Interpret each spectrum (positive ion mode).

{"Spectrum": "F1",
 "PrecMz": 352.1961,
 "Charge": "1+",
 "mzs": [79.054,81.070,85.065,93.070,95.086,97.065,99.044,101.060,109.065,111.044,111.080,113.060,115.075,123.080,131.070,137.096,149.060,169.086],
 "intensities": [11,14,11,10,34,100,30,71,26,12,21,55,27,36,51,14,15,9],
 "label": ["C6H7+","C6H9+","C5H9O+","C7H9+","C7H11+","C6H9O+","C5H7O2+","C5H9O2+","C7H9O+","C6H7O2+","C7H11O+","C6H9O2+","C6H11O2+","","","","C9H9O2+",""]}
-> C15H30NO8+; most likely C15H26O8 as [M+NH4]+. No structure assigned. Confidence 0.89. tR 3.9 min.

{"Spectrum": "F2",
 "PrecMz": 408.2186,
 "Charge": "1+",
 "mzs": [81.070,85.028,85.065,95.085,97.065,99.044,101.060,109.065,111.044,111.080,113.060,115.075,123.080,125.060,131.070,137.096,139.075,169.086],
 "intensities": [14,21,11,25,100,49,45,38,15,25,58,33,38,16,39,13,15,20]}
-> Low-mass fragments fit 115.075 C6H11O2+, 113.060 C6H9O2+, 111.080 C7H11O+, 111.044 C6H7O2+, 109.065 C7H9O+, 101.060 C5H9O2+, 99.044 C5H7O2+, 97.065 C6H9O+, 95.085 C7H11+, 85.065 C5H9O+, 85.028 C4H5O2+, 81.070 C6H9+. Ranked ion formulas (unconfirmed): C25H30NO4+ (100% of fragment height). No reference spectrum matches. tR 3.9 min.

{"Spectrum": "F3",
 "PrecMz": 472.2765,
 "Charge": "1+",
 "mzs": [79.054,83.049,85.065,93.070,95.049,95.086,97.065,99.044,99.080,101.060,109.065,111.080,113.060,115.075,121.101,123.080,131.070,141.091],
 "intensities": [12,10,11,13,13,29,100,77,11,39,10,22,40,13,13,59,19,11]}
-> Low-mass fragments fit 115.075 C6H11O2+, 113.060 C6H9O2+, 111.080 C7H11O+, 109.065 C7H9O+, 101.060 C5H9O2+, 99.080 C6H11O+, 99.044 C5H7O2+, 97.065 C6H9O+, 95.086 C7H11+, 95.049 C6H7O+, 93.070 C7H9+, 85.065 C5H9O+, 83.049 C5H7O+, 79.054 C6H7+. Ranked ion formulas (unconfirmed): C20H42NO11+ (100% of fragment height). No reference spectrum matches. tR 3.9 min.

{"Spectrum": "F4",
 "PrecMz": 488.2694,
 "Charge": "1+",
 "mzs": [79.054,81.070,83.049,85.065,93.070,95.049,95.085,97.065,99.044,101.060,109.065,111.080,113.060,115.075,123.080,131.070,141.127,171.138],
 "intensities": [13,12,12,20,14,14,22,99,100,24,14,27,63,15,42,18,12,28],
 "label": ["C6H7+","C6H9+","C5H7O+","C5H9O+","C7H9+","C6H7O+","C7H11+","C6H9O+","C5H7O2+","C5H9O2+","C7H9O+","C7H11O+","C6H9O2+","C6H11O2+","","","C9H17O+","C10H19O2+"]}
-> C20H42NO12+; most likely C20H38O12 as [M+NH4]+. No structure assigned. Confidence 0.80. tR 3.9 min.

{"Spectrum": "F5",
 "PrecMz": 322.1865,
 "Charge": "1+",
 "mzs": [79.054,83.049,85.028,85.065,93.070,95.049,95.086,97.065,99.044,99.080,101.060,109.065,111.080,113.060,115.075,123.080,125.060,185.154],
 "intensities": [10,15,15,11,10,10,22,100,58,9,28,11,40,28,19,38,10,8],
 "label": ["C6H7+","C5H7O+","C4H5O2+","C5H9O+","C7H9+","C6H7O+","C7H11+","C6H9O+","C5H7O2+","C6H11O+","C5H9O2+","C7H9O+","C7H11O+","C6H9O2+","C6H11O2+","","","C11H21O2+ loss of C3H7NO5"]}
-> C14H28NO7+; most likely C14H24O7 as [M+NH4]+. No structure assigned. Confidence 0.76. tR 3.9 min.

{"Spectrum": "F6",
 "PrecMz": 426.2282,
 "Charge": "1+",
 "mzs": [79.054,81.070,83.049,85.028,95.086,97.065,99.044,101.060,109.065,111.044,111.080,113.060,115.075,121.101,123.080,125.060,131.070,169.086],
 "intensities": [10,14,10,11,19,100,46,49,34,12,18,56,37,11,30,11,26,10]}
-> Ranked ion formulas (unconfirmed): C25H32NO5+ (100% of fragment height). Assuming C25H32NO5+: main product ions: 115.075 C6H11O2+, 113.060 C6H9O2+, 111.080 C7H11O+, 111.044 C6H7O2+, 109.065 C7H9O+, 101.060 C5H9O2+, 99.044 C5H7O2+, 97.065 C6H9O+, 95.086 C7H11+, 85.028 C4H5O2+, 83.049 C5H7O+, 81.070 C6H9+, 79.054 C6H7+. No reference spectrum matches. tR 3.9 min.

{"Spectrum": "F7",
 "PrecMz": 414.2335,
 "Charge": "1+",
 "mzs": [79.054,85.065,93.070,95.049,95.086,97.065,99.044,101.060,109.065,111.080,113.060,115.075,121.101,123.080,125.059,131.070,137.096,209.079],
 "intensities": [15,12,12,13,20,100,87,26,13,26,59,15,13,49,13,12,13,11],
 "label": ["C6H7+","C5H9O+","C7H9+","C6H7O+","C7H11+","C6H9O+","C5H7O2+","C5H9O2+","C7H9O+","C7H11O+","C6H9O2+","C6H11O2+","","","","","",""]}
-> Tentative composition C17H36NO10+. Confidence 0.59. tR 3.9 min.

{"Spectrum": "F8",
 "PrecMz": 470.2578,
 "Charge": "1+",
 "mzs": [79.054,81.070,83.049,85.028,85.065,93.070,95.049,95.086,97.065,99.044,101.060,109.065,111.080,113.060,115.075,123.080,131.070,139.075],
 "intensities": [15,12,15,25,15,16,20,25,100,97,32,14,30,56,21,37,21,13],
 "label": ["C6H7+","C6H9+","C5H7O+","C4H5O2+","C5H9O+","C7H9+","C6H7O+","C7H11+","C6H9O+","C5H7O2+","C5H9O2+","C7H9O+","C7H11O+","C6H9O2+","C6H11O2+","","",""]}
-> Tentative composition C20H40NO11+. This ion alone may not settle the call. Confidence 0.68. tR 3.9 min.

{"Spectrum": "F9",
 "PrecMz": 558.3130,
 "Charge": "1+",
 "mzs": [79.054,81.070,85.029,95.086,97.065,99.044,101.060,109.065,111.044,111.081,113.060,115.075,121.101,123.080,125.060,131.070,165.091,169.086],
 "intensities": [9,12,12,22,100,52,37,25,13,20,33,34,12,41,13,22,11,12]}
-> Ranked ion formulas (unconfirmed): C24H48NO13+ (100% of fragment height). The first would be C24H44O13 as [M+NH4]+. Assuming C24H48NO13+: assigned ions: 165.091 C10H13O2+, 115.075 C6H11O2+, 113.060 C6H9O2+, 111.081 C7H11O+, 111.044 C6H7O2+, 109.065 C7H9O+, 101.060 C5H9O2+, 99.044 C5H7O2+, 97.065 C6H9O+, 95.086 C7H11+, 85.029 C4H5O2+, 81.070 C6H9+, 79.054 C6H7+. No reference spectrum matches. tR 3.9 min.

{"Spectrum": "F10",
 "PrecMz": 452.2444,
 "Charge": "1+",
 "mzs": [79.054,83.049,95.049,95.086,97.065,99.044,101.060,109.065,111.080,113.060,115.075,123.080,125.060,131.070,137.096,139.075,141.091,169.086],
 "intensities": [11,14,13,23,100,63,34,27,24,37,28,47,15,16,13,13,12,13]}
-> Low-mass fragments fit 115.075 C6H11O2+, 113.060 C6H9O2+, 111.080 C7H11O+, 109.065 C7H9O+, 101.060 C5H9O2+, 99.044 C5H7O2+, 97.065 C6H9O+, 95.086 C7H11+, 95.049 C6H7O+, 83.049 C5H7O+, 79.054 C6H7+. Ranked ion formulas (unconfirmed): C27H34NO5+ (100% of fragment height). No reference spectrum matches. tR 4.0 min.

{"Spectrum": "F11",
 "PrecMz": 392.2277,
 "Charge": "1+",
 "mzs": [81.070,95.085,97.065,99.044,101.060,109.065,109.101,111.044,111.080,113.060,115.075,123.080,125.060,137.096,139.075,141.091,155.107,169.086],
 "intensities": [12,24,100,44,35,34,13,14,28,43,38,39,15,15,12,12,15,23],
 "label": ["C6H9+","C7H11+","C6H9O+","C5H7O2+","C5H9O2+","C7H9O+","C8H13+","C6H7O2+","C7H11O+","C6H9O2+","C6H11O2+","","","","","","C9H15O2+",""]}
-> Tentative composition C18H34NO8+. Confidence 0.55. tR 4.0 min.

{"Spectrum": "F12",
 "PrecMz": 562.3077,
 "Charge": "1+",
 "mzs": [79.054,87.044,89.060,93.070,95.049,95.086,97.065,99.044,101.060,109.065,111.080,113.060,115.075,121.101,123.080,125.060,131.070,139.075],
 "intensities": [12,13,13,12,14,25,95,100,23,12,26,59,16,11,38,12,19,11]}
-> Low-mass fragments fit 115.075 C6H11O2+, 113.060 C6H9O2+, 111.080 C7H11O+, 109.065 C7H9O+, 101.060 C5H9O2+, 99.044 C5H7O2+, 97.065 C6H9O+, 95.086 C7H11+, 95.049 C6H7O+, 93.070 C7H9+, 89.060 C4H9O2+, 87.044 C4H7O2+, 79.054 C6H7+. Ranked ion formulas (unconfirmed): C23H48NO14+ (100% of fragment height); C34H45NO4P+ (100% of fragment height). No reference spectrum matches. tR 4.0 min.

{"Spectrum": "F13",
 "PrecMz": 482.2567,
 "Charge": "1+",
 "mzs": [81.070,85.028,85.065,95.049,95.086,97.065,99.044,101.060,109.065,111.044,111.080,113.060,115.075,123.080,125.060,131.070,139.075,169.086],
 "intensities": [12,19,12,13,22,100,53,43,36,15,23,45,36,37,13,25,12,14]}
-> Ranked ion formulas (unconfirmed): C25H40NO6S+ (100% of fragment height). Assuming C25H40NO6S+: fragments: 115.075 C6H11O2+, 113.060 C6H9O2+, 111.080 C7H11O+, 111.044 C6H7O2+, 109.065 C7H9O+, 101.060 C5H9O2+, 99.044 C5H7O2+, 97.065 C6H9O+, 95.086 C7H11+, 95.049 C6H7O+, 85.065 C5H9O+, 85.028 C4H5O2+, 81.070 C6H9+. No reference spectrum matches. tR 4.0 min.

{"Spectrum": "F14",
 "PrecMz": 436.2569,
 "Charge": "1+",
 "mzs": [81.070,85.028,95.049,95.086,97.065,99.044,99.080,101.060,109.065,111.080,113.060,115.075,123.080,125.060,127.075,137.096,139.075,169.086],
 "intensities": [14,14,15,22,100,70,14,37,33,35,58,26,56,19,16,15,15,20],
 "label": ["C6H9+","C4H5O2+","C6H7O+","C7H11+","C6H9O+","C5H7O2+","C6H11O+","C5H9O2+","C7H9O+","C7H11O+","C6H9O2+","C6H11O2+","","","","","",""]}
-> C20H38NO9+; most likely C20H34O9 as [M+NH4]+. No structure assigned. Confidence 0.87. tR 4.0 min.

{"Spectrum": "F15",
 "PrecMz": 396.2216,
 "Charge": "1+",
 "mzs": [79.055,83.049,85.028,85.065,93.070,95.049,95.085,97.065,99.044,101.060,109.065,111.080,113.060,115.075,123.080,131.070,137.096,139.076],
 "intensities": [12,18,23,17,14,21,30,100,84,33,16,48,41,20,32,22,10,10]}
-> Low-mass fragments fit 115.075 C6H11O2+, 113.060 C6H9O2+, 111.080 C7H11O+, 109.065 C7H9O+, 101.060 C5H9O2+, 99.044 C5H7O2+, 97.065 C6H9O+, 95.085 C7H11+, 95.049 C6H7O+, 93.070 C7H9+, 85.065 C5H9O+, 85.028 C4H5O2+, 83.049 C5H7O+, 79.055 C6H7+. Ranked ion formulas (unconfirmed): C17H34NO9+ (100% of fragment height). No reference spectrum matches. tR 4.0 min.

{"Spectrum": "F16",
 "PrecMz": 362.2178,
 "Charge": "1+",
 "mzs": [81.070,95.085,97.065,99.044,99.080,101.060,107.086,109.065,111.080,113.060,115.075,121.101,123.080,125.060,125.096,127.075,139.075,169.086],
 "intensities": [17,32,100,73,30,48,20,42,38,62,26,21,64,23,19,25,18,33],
 "label": ["C6H9+","C7H11+","C6H9O+","C5H7O2+","C6H11O+","C5H9O2+","C8H11+","C7H9O+","C7H11O+","C6H9O2+","C6H11O2+","","","","","","",""]}
-> C17H32NO7+; most likely C17H28O7 as [M+NH4]+. No structure assigned. Confidence 0.84. tR 4.0 min.

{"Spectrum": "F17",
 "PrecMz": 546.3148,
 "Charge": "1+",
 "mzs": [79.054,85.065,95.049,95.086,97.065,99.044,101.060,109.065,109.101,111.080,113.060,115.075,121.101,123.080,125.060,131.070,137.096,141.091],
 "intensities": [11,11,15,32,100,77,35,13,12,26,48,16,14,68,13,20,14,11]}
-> Low-mass fragments fit 115.075 C6H11O2+, 113.060 C6H9O2+, 111.080 C7H11O+, 109.101 C8H13+, 109.065 C7H9O+, 101.060 C5H9O2+, 99.044 C5H7O2+, 97.065 C6H9O+, 95.086 C7H11+, 95.049 C6H7O+, 85.065 C5H9O+, 79.054 C6H7+. No confident formula. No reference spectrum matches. tR 4.0 min.

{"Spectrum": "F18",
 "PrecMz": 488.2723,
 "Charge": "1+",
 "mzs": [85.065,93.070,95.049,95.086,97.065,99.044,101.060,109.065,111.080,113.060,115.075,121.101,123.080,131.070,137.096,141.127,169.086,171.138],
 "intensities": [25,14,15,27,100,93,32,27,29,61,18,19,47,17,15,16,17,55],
 "label": ["C5H9O+","C7H9+","C6H7O+","C7H11+","C6H9O+","C5H7O2+","C5H9O2+","C7H9O+","C7H11O+","C6H9O2+","C6H11O2+","","","","","C9H17O+","","C10H19O2+"]}
-> C20H42NO12+; most likely C20H38O12 as [M+NH4]+. No structure assigned. Confidence 0.80. tR 4.0 min.

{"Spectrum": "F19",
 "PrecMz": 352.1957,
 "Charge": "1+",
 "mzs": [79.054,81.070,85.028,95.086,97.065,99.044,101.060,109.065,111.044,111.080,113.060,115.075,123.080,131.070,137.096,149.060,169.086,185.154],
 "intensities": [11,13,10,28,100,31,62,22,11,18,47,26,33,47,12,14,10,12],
 "label": ["C6H7+","C6H9+","C4H5O2+","C7H11+","C6H9O+","C5H7O2+","C5H9O2+","C7H9O+","C6H7O2+","C7H11O+","C6H9O2+","C6H11O2+","","","","C9H9O2+","","C11H21O2+ loss of C4H9NO6"]}
-> C15H30NO8+; most likely C15H26O8 as [M+NH4]+. No structure assigned. Confidence 0.89. tR 4.0 min.

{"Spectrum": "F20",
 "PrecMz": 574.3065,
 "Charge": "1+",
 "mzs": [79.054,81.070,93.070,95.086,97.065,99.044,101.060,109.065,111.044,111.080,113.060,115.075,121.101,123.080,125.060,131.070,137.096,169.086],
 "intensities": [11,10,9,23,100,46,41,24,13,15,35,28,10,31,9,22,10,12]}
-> Ranked ion formulas (unconfirmed): C24H48NO14+ (100% of fragment height). The first would be C24H44O14 as [M+NH4]+. Assuming C24H48NO14+: fragment formulas: 115.075 C6H11O2+, 113.060 C6H9O2+, 111.080 C7H11O+, 111.044 C6H7O2+, 109.065 C7H9O+, 101.060 C5H9O2+, 99.044 C5H7O2+, 97.065 C6H9O+, 95.086 C7H11+, 93.070 C7H9+, 81.070 C6H9+, 79.054 C6H7+. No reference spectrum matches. tR 4.0 min.

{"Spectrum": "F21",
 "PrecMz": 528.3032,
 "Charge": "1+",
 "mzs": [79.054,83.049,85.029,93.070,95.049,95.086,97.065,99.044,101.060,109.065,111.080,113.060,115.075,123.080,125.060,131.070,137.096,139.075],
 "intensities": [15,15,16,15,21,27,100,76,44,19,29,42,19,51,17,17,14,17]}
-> Low-mass fragments fit 115.075 C6H11O2+, 113.060 C6H9O2+, 111.080 C7H11O+, 109.065 C7H9O+, 101.060 C5H9O2+, 99.044 C5H7O2+, 97.065 C6H9O+, 95.086 C7H11+, 95.049 C6H7O+, 93.070 C7H9+, 85.029 C4H5O2+, 83.049 C5H7O+, 79.054 C6H7+. Ranked ion formulas (unconfirmed): C23H46NO12+ (100% of fragment height). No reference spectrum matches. tR 4.0 min.

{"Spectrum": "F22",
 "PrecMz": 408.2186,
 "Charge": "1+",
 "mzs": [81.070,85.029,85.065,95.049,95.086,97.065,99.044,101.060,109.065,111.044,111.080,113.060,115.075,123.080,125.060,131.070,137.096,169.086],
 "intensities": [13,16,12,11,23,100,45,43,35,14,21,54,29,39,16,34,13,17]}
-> Low-mass fragments fit 115.075 C6H11O2+, 113.060 C6H9O2+, 111.080 C7H11O+, 111.044 C6H7O2+, 109.065 C7H9O+, 101.060 C5H9O2+, 99.044 C5H7O2+, 97.065 C6H9O+, 95.086 C7H11+, 95.049 C6H7O+, 85.065 C5H9O+, 85.029 C4H5O2+, 81.070 C6H9+. Ranked ion formulas (unconfirmed): C25H30NO4+ (100% of fragment height). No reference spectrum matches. tR 4.0 min.

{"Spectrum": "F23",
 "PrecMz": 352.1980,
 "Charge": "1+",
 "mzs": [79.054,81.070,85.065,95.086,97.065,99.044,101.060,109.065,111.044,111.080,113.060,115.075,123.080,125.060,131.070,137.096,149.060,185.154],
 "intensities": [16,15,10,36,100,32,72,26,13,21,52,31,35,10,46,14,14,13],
 "label": ["C6H7+","C6H9+","C5H9O+","C7H11+","C6H9O+","C5H7O2+","C5H9O2+","C7H9O+","C6H7O2+","C7H11O+","C6H9O2+","C6H11O2+","","","","","C9H9O2+","C11H21O2+ loss of C4H9NO6"]}
-> C15H30NO8+; most likely C15H26O8 as [M+NH4]+. No structure assigned. Confidence 0.89. tR 4.0 min.

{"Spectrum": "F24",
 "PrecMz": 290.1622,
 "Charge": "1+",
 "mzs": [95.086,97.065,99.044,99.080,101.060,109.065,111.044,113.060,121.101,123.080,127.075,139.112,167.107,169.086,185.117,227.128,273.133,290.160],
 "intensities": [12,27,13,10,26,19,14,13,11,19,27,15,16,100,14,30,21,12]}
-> Low-mass fragments fit 139.112 C9H15O+, 113.060 C6H9O2+, 111.044 C6H7O2+, 109.065 C7H9O+, 101.060 C5H9O2+, 99.080 C6H11O+, 99.044 C5H7O2+, 97.065 C6H9O+, 95.086 C7H11+. No confident formula. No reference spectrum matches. tR 4.0 min.

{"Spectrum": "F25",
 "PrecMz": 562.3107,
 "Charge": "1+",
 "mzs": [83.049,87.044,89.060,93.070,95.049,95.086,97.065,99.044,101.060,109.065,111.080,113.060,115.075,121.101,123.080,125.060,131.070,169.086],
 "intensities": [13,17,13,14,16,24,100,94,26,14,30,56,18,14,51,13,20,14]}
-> Low-mass fragments fit 115.075 C6H11O2+, 113.060 C6H9O2+, 111.080 C7H11O+, 109.065 C7H9O+, 101.060 C5H9O2+, 99.044 C5H7O2+, 97.065 C6H9O+, 95.086 C7H11+, 95.049 C6H7O+, 93.070 C7H9+, 89.060 C4H9O2+, 87.044 C4H7O2+, 83.049 C5H7O+. No confident formula. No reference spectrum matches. tR 4.0 min.

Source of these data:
MS platform: Q Exactive
Method: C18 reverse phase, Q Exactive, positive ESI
Run type: blank
Data set: Lab ETNP 2017 and 2018
MassIVE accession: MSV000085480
